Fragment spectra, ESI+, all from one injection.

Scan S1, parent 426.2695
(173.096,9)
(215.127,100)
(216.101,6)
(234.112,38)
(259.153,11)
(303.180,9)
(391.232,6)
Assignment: Ranked ion formulas (unconfirmed): C19H40NO9+, score 0.36. Observed at 5.6 min.

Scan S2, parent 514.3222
(89.059,6) = C4H9O2+
(133.086,6) = C6H13O3+
(215.127,100) = C11H19O4+
(259.153,18) = C13H23O5+
(303.179,16)
(347.206,5)
Assignment: Ion C23H48NO11+, likely [M+NH4]+ of C23H44O11; structure open. Observed at 5.8 min.
Possible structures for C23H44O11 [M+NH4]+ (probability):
O=C(O)CCCCCCCC(=O)OCCOCCOCCOCCOCCOCCOCCO (in silico) (15%)
O=C(CCCCCCCC(=O)OCCOCCOCCOCCO)OCCOCCOCCO (in silico) (7%)
not listed (78%)

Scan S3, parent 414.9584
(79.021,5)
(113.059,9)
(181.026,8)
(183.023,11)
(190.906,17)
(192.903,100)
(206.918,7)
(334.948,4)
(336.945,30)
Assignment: Likely inorganic or metal-containing ion. Observed at 5.7 min.

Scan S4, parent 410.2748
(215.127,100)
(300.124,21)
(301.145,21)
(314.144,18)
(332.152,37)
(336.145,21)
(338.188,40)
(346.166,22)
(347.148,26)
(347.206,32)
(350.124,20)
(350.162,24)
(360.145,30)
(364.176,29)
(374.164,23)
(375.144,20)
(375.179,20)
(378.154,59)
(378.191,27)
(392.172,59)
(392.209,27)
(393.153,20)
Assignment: Best ion formula, uncertain: C19H40NO8+. This scan alone may not settle the call. Observed at 5.5 min.

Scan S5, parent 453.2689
(89.059,6) = C4H9O2+
(93.069,4) = C7H9+
(109.064,5) = C7H9O+
(133.085,5) = C6H13O3+
(189.091,4) = C12H13O2+
(195.122,5) = C8H19O5+
(197.116,5) = C11H17O3+
(215.127,100) = C11H19O4+
(259.153,27) = C13H23O5+ (loss of C8H18O5)
(303.179,35) = C15H27O6+ (loss of C6H14O4)
(347.203,5)
(375.144,4)
(409.181,4)
(421.144,8)
(435.160,7)
Assignment: Ion C21H41O10+, likely [M+H]+ of C21H40O10; structure open. Observed at 5.7 min.

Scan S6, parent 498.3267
(72.954,4)
(81.960,5)
(82.013,5)
(82.904,5)
(89.059,5) = C4H9O2+
(93.117,5)
(137.010,5)
(147.828,5)
(189.152,5)
(215.127,100) = C11H19O4+
(242.197,4)
(250.196,6)
(259.046,5)
(259.153,19) = C13H23O5+
(290.034,5)
(303.181,19)
(398.944,5)
(426.068,5)
(435.257,8) = C21H39O9+ (loss of C2H9NO)
(468.253,5)
Assignment: Best ion formula, uncertain: C23H48NO10+. This spectrum alone may not be enough to confirm it. Observed at 5.7 min.
Possible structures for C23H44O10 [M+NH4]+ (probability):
O=C(O)CCCCCCCCCC(=O)OCCOCCOCCOCCOCCOCCO (in silico) (10%)
not listed (90%)

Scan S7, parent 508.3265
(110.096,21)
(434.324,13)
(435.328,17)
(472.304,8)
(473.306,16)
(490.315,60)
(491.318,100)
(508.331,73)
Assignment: Precursor loses H2O to 490.315, C2H2O3 to 434.324. Small ions: 110.096 C7H12N+. Observed at 5.4 min.

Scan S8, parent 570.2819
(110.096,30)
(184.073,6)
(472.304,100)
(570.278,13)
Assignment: Precursor loses H3PO4 to 472.304. Small ions: 110.096 C7H12N+. Observed at 5.3 min.

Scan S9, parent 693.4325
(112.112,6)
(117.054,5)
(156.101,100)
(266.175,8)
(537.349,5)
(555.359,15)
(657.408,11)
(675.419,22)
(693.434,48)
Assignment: Precursor loses H2O to 675.419, 2 H2O to 657.408. Small ions: 156.101 C8H14NO2+, 112.112 C7H14N+. Observed at 5.7 min.

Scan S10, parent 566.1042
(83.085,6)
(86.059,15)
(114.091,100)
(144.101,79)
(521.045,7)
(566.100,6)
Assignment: Small ions: 144.101 C7H14NO2+, 114.091 C6H12NO+, 86.059 C4H8NO+, 83.085 C6H11+. Observed at 5.5 min.

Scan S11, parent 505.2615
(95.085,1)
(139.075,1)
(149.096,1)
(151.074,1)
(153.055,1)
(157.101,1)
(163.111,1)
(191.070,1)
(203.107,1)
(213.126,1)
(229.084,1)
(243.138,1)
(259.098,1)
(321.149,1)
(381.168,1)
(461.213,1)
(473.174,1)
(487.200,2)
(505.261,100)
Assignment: Composition C22H42NaO11+; not identified further. This ion alone may not settle the call. Observed at 5.3 min.

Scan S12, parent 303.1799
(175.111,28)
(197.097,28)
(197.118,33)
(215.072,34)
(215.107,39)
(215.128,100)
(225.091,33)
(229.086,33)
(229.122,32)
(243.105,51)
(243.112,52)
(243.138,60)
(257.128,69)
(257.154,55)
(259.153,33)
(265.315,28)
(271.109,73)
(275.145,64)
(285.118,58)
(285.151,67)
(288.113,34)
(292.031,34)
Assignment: Composition C15H27O6+; not identified further. This scan alone may not settle the call. Observed at 5.3 min.

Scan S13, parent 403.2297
(331.208,27) = C15H32NaO6+ (loss of C3H4O2)
(332.212,2)
(403.229,100) = C18H36NaO8+ (precursor)
Assignment: Composition C18H36NaO8+; not identified further. This scan alone may not settle the call. Observed at 5.8 min.

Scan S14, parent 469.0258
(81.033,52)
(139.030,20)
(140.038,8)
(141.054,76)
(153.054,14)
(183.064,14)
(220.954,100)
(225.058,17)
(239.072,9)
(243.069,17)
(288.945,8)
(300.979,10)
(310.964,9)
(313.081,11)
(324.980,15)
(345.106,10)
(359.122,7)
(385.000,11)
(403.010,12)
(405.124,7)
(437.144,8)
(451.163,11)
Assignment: Small ions: 153.054 C8H9O3+, 141.054 C7H9O3+, 81.033 C5H5O+. Observed at 5.5 min.

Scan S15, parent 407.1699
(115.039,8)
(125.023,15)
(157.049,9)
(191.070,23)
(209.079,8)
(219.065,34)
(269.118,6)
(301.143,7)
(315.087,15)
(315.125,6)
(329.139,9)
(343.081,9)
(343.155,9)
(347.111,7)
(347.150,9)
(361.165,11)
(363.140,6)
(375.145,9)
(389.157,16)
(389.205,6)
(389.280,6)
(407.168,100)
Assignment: Ion C21H27O8+, likely [M+H]+ of C21H26O8; structure open. Observed at 5.4 min.

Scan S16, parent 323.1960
(83.085,7) = C6H11+
(126.091,68) = C7H12NO+ (loss of C10H15NO3)
(131.070,9) = C6H11O3+ (loss of C11H16N2O)
(151.075,6) = C9H11O2+ (loss of C8H16N2O2)
(166.086,30) = C9H12NO2+ (loss of C8H15NO2)
(198.112,7) = C10H16NO3+ (loss of C7H11NO)
(203.106,7) = C13H15O2+ (loss of C4H12N2O2)
(217.084,7)
(217.120,9) = C14H17O2+ (loss of C3H10N2O2)
(231.101,8) = C14H15O3+ (loss of C3H12N2O)
(235.132,46) = C14H19O3+ (loss of C3H8N2O)
(245.117,13) = C15H17O3+ (loss of C2H10N2O)
(249.109,7)
(259.131,10) = C16H19O3+ (loss of CH8N2O)
(263.123,13)
(277.140,11)
(287.164,7)
(291.128,7)
(291.170,100) = C16H23N2O3+ (loss of CH4O)
(295.137,6)
(305.139,15)
(305.172,14)
Assignment: Best ion formula, uncertain: C17H27N2O4+. Observed at 5.6 min.

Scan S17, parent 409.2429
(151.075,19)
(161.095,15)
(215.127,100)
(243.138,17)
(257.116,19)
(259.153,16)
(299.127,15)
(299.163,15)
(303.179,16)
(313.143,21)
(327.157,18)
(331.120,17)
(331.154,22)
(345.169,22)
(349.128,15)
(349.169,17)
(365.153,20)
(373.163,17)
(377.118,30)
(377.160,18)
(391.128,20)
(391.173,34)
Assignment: Composition C19H37O9+; not identified further. This scan alone may not settle the call. Observed at 5.6 min.

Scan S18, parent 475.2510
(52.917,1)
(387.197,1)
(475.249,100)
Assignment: Best ion formula, uncertain: C21H40NaO10+. This ion alone may not settle the call. Observed at 5.8 min.

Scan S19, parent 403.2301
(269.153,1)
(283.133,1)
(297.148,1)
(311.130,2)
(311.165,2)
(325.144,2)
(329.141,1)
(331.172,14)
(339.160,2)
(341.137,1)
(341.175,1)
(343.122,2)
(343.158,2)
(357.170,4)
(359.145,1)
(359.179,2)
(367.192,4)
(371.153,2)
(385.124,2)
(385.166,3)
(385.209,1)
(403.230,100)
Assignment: Likely calcium adduct ion: CaC18H39N2O3S+. Observed at 5.4 min.

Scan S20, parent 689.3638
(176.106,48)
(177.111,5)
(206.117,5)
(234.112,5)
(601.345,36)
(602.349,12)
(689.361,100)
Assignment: Ranked ion formulas (unconfirmed): C36H53N2O11+, score 0.28. Observed at 5.5 min.

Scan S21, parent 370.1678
(67.054,7) = C5H7+
(84.044,51) = C4H6NO+
(94.065,12) = C6H8N+
(109.064,11) = C7H9O+
(116.016,4) = C4H6NOS+
(118.032,11) = C4H8NOS+
(127.075,22) = C7H11O2+
(128.052,100) = C6H10NS+
(150.091,5) = C9H12NO+
(167.052,5) = C9H11OS+
(184.079,17) = C9H14NOS+ (loss of C9H14O4)
(220.132,6) = C13H18NO2+ (loss of C5H10O3S)
(254.120,6) = C13H20NO2S+ (loss of C5H8O3)
(310.146,8) = C16H24NO3S+ (loss of C2H4O2)
Assignment: Ion C18H28NO5S+, likely [M+H]+ of C18H27NO5S; structure open. Observed at 5.3 min.

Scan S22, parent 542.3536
(89.059,11) = C4H9O2+
(133.086,11) = C6H13O3+
(135.080,5) = C9H11O+
(149.096,4) = C10H13O+
(153.054,5) = C8H9O3+
(184.073,5)
(215.127,100) = C11H19O4+
(259.153,23) = C13H23O5+
(303.179,29)
(347.203,7)
(379.184,12)
(484.918,5)
(510.336,9)
(524.223,6)
Assignment: Ion C25H52NO11+, likely [M+NH4]+ of C25H48O11; structure open. Observed at 5.9 min.

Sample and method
Source given for the study: environmental samples
MS platform: LTQ Orbitrap Elite
This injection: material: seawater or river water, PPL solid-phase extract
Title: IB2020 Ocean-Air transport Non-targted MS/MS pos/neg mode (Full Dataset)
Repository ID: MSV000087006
